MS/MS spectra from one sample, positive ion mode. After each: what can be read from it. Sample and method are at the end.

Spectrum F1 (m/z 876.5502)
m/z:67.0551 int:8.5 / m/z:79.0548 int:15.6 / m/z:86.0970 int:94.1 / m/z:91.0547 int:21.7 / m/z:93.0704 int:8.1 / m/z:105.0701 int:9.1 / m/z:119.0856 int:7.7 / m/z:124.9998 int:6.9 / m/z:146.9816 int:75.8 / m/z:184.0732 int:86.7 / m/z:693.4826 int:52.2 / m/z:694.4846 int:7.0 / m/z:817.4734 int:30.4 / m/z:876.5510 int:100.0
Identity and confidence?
Tentative composition C50H80NNaO8P+. Eluted at 642 s.
Assigned peaks: m/z 67.0551 C5H7+; m/z 79.0548 C6H7+; m/z 86.0970 C5H12N+; m/z 91.0547 C7H7+; m/z 93.0704 C7H9+; m/z 105.0701 C8H9+; m/z 119.0856 C9H11+; m/z 146.9816 C2H5NaO4P+; m/z 876.5510 precursor

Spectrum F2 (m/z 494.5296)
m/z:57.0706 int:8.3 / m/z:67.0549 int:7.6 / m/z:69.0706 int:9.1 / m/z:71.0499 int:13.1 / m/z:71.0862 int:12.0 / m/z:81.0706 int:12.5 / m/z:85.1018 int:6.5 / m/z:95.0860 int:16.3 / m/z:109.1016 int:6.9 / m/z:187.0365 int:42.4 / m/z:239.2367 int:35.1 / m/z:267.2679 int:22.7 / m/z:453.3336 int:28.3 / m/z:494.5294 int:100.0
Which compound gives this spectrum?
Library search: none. Formula: undetermined. Small ions: 109.1016 C8H13+, 95.0860 C7H11+, 85.1018 C6H13+, 81.0706 C6H9+, 71.0862 C5H11+, 71.0499 C4H7O+, 69.0706 C5H9+, 67.0549 C5H7+, 57.0706 C4H9+. Eluted at 642 s.

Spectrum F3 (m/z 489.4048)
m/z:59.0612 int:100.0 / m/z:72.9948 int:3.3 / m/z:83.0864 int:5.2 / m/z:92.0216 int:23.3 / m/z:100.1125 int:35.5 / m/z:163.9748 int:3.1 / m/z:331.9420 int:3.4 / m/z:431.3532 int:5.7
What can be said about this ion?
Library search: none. Formula: undetermined. Small ions: 100.1125 C6H14N+, 83.0864 C6H11+. Eluted at 647 s.

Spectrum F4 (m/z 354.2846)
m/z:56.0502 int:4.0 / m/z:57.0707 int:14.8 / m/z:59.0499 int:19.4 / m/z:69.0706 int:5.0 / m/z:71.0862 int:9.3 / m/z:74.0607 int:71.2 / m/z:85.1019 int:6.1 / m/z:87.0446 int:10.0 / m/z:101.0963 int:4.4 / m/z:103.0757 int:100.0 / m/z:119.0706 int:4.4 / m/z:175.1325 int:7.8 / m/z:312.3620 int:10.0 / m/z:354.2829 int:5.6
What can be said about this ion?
The ion is C17H40NO6+. Likely class: Organooxygen compounds. This scan alone may not settle the call. Eluted at 727 s.
Assigned peaks: m/z 57.0707 C4H9+; m/z 59.0499 C3H7O+; m/z 69.0706 C5H9+; m/z 71.0862 C5H11+; m/z 85.1019 C6H13+; m/z 87.0446 C4H7O2+; m/z 101.0963 C6H13O+; m/z 103.0757 C5H11O2+; m/z 119.0706 C5H11O3+; m/z 175.1325 C9H19O3+; m/z 354.2829 precursor

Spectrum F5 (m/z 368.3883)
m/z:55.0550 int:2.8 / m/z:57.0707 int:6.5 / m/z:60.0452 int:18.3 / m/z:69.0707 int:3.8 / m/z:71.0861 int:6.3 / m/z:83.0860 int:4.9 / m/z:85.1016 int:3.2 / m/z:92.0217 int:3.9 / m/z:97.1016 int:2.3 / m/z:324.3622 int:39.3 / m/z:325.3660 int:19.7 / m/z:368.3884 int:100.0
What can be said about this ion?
Ion C24H50NO+, likely [M+H]+ of C24H49NO; structure open. Eluted at 787 s.

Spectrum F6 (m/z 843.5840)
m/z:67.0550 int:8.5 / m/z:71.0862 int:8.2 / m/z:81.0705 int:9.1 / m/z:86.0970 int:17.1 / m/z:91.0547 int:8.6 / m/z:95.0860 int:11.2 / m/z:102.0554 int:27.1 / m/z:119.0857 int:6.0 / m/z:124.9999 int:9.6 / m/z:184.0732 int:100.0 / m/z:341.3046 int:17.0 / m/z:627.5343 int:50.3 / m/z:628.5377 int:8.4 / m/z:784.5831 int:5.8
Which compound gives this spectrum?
Tentative composition C45H84N2O10P+. Another ion of the same compound would help confirm this. Eluted at 855 s.
Assigned peaks: m/z 67.0550 C5H7+; m/z 71.0862 C5H11+; m/z 81.0705 C6H9+; m/z 86.0970 C5H12N+; m/z 91.0547 C7H7+; m/z 95.0860 C7H11+; m/z 102.0554 C4H8NO2+; m/z 119.0857 C9H11+; m/z 124.9999 C2H6O4P+; m/z 184.0732 C5H15NO4P+

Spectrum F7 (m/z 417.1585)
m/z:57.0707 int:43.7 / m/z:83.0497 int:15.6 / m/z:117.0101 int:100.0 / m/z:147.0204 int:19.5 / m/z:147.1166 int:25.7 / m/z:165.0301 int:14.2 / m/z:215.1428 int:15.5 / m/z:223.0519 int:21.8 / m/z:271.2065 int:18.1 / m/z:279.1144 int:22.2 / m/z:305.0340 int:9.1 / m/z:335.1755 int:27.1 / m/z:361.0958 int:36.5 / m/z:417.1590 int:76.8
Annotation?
[M+H]+ of C19H30O6P2; best candidate, uncertain: CC(C)(C)c1ccc(OP2OCC3(COP(O)OC3)CO2)c(C(C)(C)C)c1. Eluted at 855 s.
Chance of each structure for C19H30O6P2 [M+H]+: CC(C)(C)c1ccc(OP2OCC3(COP(O)OC3)CO2)c(C(C)(C)C)c1 (0.63); something else (0.37)
Assigned peaks: m/z 57.0707 C4H9+; m/z 83.0497 C5H7O+; m/z 147.0204 C5H8O3P+; m/z 147.1166 C11H15+; m/z 215.1428 C15H19O+; m/z 223.0519 C11H12O3P+; m/z 279.1144 C15H20O3P+; m/z 305.0340 C11H15O6P2+; m/z 417.1590 precursor

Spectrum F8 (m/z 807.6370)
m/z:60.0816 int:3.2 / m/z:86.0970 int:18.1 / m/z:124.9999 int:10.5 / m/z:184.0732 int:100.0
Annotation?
Tentative composition C45H89N2NaO6P+. Eluted at 869 s.
Assigned peaks: m/z 86.0970 C5H12N+

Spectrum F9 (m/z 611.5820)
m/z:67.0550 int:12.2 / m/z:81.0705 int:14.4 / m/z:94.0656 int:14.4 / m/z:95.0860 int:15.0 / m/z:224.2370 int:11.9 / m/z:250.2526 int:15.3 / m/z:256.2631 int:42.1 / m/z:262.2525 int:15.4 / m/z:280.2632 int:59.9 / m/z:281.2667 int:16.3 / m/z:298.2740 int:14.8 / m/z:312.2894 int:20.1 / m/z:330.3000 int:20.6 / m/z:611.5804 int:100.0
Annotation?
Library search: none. Formula: undetermined. Small ions: 95.0860 C7H11+, 94.0656 C6H8N+, 81.0705 C6H9+, 67.0550 C5H7+. Eluted at 874 s.

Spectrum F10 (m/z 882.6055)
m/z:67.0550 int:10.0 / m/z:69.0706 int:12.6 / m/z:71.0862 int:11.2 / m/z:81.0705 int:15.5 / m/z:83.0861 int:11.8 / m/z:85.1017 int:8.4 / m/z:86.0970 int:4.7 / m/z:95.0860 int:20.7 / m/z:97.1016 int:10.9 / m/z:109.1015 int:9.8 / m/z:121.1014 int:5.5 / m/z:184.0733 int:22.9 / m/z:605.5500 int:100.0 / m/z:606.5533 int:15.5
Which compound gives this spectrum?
Tentative composition C45H89NO13P+. Eluted at 876 s.
Assigned peaks: m/z 67.0550 C5H7+; m/z 69.0706 C5H9+; m/z 71.0862 C5H11+; m/z 81.0705 C6H9+; m/z 83.0861 C6H11+; m/z 85.1017 C6H13+; m/z 95.0860 C7H11+; m/z 97.1016 C7H13+; m/z 109.1015 C8H13+; m/z 121.1014 C9H13+; m/z 184.0733 C5H15NO4P+; m/z 605.5500 C39H73O4+

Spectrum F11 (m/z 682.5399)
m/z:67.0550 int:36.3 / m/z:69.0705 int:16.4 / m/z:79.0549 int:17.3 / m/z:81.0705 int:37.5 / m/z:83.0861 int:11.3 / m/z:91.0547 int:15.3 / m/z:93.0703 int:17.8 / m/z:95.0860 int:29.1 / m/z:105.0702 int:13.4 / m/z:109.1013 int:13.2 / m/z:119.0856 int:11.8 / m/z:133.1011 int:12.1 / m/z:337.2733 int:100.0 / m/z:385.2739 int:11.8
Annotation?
The ion is C43H72NO5+. Eluted at 878 s.
Assigned peaks: m/z 67.0550 C5H7+; m/z 69.0705 C5H9+; m/z 79.0549 C6H7+; m/z 81.0705 C6H9+; m/z 83.0861 C6H11+; m/z 91.0547 C7H7+; m/z 93.0703 C7H9+; m/z 95.0860 C7H11+; m/z 105.0702 C8H9+; m/z 109.1013 C8H13+; m/z 119.0856 C9H11+; m/z 133.1011 C10H13+; m/z 385.2739 C25H37O3+

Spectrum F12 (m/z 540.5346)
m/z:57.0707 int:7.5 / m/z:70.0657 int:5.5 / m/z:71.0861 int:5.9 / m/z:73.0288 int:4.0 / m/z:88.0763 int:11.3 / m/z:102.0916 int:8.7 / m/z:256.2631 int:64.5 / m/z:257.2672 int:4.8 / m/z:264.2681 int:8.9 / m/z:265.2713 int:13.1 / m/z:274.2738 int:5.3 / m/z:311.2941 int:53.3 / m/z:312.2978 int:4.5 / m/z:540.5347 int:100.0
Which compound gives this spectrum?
The ion is C34H70NO3+. Eluted at 878 s.

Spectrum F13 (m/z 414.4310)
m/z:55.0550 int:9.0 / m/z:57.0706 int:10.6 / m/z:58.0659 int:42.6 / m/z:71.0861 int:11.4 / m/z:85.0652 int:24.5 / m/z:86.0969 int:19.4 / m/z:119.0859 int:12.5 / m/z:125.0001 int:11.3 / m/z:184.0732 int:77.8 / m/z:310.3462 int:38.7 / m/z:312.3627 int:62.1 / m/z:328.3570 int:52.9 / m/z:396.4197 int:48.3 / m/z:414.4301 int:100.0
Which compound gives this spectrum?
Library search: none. Formula: undetermined. Small ions: 119.0859 C9H11+, 86.0969 C5H12N+, 85.0652 C5H9O+, 71.0861 C5H11+, 57.0706 C4H9+. Eluted at 879 s.

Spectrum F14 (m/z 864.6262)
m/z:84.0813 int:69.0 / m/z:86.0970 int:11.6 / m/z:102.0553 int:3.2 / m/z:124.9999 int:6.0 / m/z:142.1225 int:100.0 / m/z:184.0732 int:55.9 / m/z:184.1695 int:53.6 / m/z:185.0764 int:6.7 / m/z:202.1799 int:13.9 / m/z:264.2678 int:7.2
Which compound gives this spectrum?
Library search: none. Formula: undetermined. Small ions: 86.0970 C5H12N+, 84.0813 C5H10N+. Eluted at 897 s.

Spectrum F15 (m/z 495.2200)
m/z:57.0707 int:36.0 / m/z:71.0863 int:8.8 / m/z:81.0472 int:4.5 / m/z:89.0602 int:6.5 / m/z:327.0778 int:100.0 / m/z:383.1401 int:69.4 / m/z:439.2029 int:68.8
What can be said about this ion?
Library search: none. Formula: undetermined. Small ions: 89.0602 C4H9O2+, 71.0863 C5H11+. Eluted at 898 s.

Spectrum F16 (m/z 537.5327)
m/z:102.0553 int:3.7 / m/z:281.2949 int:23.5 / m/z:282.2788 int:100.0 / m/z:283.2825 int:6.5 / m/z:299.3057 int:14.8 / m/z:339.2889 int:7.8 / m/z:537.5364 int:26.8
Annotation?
The ion is C34H69N2O2+. Eluted at 906 s.

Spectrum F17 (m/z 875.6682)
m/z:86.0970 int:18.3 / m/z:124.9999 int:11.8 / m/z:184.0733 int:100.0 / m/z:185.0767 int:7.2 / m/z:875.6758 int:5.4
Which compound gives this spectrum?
Likely the lipid PC O-44:7 (C52H92NO7P, [M+H]+). What was isolated is the M+1 isotope of that ion. Eluted at 922 s.

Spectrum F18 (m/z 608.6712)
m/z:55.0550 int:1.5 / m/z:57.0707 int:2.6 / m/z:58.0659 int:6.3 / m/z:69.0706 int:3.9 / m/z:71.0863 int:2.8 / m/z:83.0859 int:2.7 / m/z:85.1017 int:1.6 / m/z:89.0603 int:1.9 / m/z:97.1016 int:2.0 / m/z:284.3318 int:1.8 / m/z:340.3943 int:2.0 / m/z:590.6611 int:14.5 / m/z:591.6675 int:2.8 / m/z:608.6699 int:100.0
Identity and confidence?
Ion C41H86NO+, likely [M+H]+ of C41H85NO; structure open. Eluted at 934 s.
Assigned peaks: m/z 55.0550 C4H7+; m/z 57.0707 C4H9+; m/z 58.0659 C3H8N+; m/z 69.0706 C5H9+; m/z 71.0863 C5H11+; m/z 83.0859 C6H11+; m/z 85.1017 C6H13+; m/z 97.1016 C7H13+; m/z 284.3318 C19H42N+; m/z 340.3943 C23H50N+; m/z 590.6611 C41H84N+ loss of H2O; m/z 608.6699 precursor

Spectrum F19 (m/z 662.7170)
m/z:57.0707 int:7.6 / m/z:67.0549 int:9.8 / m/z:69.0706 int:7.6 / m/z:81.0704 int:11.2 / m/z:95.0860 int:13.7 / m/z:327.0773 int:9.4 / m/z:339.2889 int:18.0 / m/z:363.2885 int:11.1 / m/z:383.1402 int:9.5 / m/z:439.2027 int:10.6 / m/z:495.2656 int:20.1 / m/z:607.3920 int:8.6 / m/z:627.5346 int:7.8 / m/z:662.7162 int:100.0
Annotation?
Tentative composition C45H92NO+. This scan alone may not settle the call. Eluted at 938 s.

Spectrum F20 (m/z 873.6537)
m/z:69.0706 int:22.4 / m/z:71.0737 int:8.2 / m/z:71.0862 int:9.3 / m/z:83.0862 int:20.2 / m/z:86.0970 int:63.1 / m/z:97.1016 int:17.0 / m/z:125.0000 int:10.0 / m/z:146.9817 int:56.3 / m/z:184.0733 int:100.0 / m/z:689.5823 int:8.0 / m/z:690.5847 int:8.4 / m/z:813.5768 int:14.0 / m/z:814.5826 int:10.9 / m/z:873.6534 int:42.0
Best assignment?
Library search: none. Formula: undetermined. Precursor loses C3H9N to 814.5826. Small ions: 97.1016 C7H13+, 86.0970 C5H12N+, 83.0862 C6H11+, 71.0862 C5H11+, 69.0706 C5H9+. Eluted at 945 s.

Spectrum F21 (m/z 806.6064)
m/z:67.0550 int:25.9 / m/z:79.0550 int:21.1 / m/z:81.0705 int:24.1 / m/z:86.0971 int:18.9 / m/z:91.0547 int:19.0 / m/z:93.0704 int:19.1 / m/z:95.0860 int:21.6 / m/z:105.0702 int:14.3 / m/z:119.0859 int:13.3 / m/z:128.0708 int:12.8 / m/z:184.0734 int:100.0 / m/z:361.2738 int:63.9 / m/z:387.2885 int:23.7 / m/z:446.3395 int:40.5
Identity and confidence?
Tentative composition C47H85NO7P+. Eluted at 948 s.
Assigned peaks: m/z 67.0550 C5H7+; m/z 79.0550 C6H7+; m/z 81.0705 C6H9+; m/z 86.0971 C5H12N+; m/z 91.0547 C7H7+; m/z 93.0704 C7H9+; m/z 95.0860 C7H11+; m/z 105.0702 C8H9+; m/z 119.0859 C9H11+; m/z 128.0708 C6H10NO2+; m/z 184.0734 C5H15NO4P+; m/z 361.2738 C23H37O3+; m/z 446.3395 C24H49NO4P+

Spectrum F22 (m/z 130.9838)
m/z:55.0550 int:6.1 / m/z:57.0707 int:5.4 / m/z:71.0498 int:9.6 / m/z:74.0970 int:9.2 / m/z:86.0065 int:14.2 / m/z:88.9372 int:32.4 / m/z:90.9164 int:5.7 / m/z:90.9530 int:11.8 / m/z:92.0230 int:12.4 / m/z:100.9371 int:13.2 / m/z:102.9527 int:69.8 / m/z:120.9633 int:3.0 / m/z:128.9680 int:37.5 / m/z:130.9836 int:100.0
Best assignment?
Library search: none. Formula: undetermined. Precursor loses C2H4 to 102.9527, C3H6 to 88.9372. Eluted at 974 s.

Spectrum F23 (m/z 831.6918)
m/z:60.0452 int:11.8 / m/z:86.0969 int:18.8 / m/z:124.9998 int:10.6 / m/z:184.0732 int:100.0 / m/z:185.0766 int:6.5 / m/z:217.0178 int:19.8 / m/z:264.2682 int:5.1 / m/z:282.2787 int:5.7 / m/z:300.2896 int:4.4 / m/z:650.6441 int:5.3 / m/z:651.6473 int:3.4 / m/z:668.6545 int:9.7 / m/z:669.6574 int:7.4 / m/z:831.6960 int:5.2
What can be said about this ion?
Tentative composition C47H96N2O7P+. Another ion of the same compound would help confirm this. Eluted at 976 s.
Assigned peaks: m/z 60.0452 C2H6NO+; m/z 86.0969 C5H12N+; m/z 124.9998 C2H6O4P+; m/z 184.0732 C5H15NO4P+; m/z 300.2896 C18H38NO2+; m/z 650.6441 C42H84NO3+; m/z 669.6574 C46H85O2+; m/z 831.6960 precursor

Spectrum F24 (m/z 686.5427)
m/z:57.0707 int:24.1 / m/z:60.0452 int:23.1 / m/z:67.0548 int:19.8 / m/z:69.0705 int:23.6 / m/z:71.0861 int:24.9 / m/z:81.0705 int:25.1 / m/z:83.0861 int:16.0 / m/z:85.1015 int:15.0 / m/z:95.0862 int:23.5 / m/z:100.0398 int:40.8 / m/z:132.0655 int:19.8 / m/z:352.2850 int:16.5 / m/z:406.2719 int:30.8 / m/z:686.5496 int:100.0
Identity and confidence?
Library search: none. Formula: undetermined. Small ions: 132.0655 C5H10NO3+, 100.0398 C4H6NO2+, 95.0862 C7H11+, 85.1015 C6H13+, 83.0861 C6H11+, 81.0705 C6H9+, 71.0861 C5H11+, 69.0705 C5H9+, 67.0548 C5H7+. Eluted at 988 s.

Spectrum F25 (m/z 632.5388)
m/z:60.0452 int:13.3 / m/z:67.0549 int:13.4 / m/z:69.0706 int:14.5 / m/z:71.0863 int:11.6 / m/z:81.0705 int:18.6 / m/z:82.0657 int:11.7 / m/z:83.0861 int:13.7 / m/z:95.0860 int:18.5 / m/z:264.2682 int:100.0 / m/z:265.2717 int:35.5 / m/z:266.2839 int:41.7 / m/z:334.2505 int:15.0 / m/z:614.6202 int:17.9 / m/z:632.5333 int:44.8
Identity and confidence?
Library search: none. Formula: undetermined. Small ions: 95.0860 C7H11+, 83.0861 C6H11+, 82.0657 C5H8N+, 81.0705 C6H9+, 71.0863 C5H11+, 69.0706 C5H9+, 67.0549 C5H7+. Eluted at 992 s.

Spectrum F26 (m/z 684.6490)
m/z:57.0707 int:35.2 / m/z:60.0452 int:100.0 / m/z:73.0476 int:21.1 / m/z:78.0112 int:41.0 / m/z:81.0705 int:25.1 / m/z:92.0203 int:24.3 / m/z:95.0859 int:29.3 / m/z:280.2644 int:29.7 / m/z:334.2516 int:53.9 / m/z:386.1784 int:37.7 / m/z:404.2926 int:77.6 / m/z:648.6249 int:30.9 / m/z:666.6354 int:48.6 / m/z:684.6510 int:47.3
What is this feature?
A weak lead: Cer 42:0;O4, C42H85NO5, [M+H]+. Eluted at 994 s.
Assigned peaks: m/z 57.0707 C4H9+; m/z 60.0452 C2H6NO+; m/z 81.0705 C6H9+; m/z 95.0859 C7H11+; m/z 280.2644 C18H34NO+; m/z 684.6510 precursor

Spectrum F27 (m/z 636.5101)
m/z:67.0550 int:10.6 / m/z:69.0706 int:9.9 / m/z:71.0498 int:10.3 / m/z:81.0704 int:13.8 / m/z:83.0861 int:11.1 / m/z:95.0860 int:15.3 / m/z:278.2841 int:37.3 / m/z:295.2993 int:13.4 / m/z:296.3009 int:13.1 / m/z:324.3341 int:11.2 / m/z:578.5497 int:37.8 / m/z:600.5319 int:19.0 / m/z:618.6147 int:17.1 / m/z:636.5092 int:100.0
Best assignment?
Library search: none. Formula: undetermined. Small ions: 95.0860 C7H11+, 83.0861 C6H11+, 81.0704 C6H9+, 71.0498 C4H7O+, 69.0706 C5H9+, 67.0550 C5H7+. Eluted at 1002 s.

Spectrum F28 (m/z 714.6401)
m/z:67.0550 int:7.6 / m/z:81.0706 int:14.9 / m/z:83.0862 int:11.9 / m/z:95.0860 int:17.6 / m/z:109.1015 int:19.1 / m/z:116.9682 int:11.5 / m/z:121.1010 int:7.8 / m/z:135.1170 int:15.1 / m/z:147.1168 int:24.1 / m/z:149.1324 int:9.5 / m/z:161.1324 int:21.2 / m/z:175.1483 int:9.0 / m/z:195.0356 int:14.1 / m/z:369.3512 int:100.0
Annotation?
Tentative composition C46H84NO4+. Eluted at 1005 s.

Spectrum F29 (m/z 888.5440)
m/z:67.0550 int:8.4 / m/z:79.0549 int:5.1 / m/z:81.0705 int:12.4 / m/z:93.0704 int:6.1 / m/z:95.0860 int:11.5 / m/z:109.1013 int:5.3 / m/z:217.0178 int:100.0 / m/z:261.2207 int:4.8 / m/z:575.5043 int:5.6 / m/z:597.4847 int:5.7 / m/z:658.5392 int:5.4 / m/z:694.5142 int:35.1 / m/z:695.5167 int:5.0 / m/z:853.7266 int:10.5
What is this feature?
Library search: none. Formula: undetermined. Small ions: 109.1013 C8H13+, 95.0860 C7H11+, 93.0704 C7H9+, 81.0705 C6H9+, 79.0549 C6H7+, 67.0550 C5H7+. Eluted at 1007 s.

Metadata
Species: Homo sapiens
MS platform: Q-Exactive MS
Study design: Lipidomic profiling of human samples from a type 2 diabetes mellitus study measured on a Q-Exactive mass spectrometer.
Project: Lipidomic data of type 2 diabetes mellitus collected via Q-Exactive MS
Keywords: metabolomics
